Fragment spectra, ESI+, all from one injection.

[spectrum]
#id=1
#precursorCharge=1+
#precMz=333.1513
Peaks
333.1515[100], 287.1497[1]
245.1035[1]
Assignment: Ion C13H26NaO8+, likely [M+Na]+ of C13H26O8; structure open. This scan alone may not settle the call. Retention 2.0 min.
Annotated peaks: 333.1515 C13H26NaO8+ (precursor); 287.1497 C12H24NaO6+; 245.1035 C11H17O6+

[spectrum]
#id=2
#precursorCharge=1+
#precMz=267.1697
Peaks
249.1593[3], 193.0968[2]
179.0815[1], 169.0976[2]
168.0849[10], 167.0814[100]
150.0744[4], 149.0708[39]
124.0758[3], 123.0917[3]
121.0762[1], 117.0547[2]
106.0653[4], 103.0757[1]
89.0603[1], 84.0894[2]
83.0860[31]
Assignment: Ion formula probably C14H23N2O3+. Retention 2.0 min.
Annotated peaks: 167.0814 C8H11N2O2+; 149.0708 C8H9N2O+; 106.0653 C7H8N+; 83.0860 C6H11+

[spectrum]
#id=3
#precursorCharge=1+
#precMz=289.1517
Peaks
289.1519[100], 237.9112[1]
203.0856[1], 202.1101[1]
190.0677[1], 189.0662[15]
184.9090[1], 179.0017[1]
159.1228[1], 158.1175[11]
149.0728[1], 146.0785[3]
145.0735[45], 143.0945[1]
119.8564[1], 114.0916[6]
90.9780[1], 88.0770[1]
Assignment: Ion formula probably C14H22N2NaO3+. Retention 2.0 min.
Annotated peaks: 289.1519 C14H22N2NaO3+ (precursor); 158.1175 C8H16NO2+; 145.0735 C7H10N2Na+; 114.0916 C6H12NO+

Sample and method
Organism: Homo sapiens
Mass spectrometer: Q Exactive
Preparation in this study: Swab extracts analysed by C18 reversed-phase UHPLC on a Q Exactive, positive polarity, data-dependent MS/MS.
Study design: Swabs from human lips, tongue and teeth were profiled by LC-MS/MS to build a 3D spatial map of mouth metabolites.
Material: mouth swab
Method: C18 RP-UHPLC, Q Exactive, positive mode
Title: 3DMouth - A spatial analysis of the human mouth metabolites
Keywords: Human, Swab, Mouth, Teeth
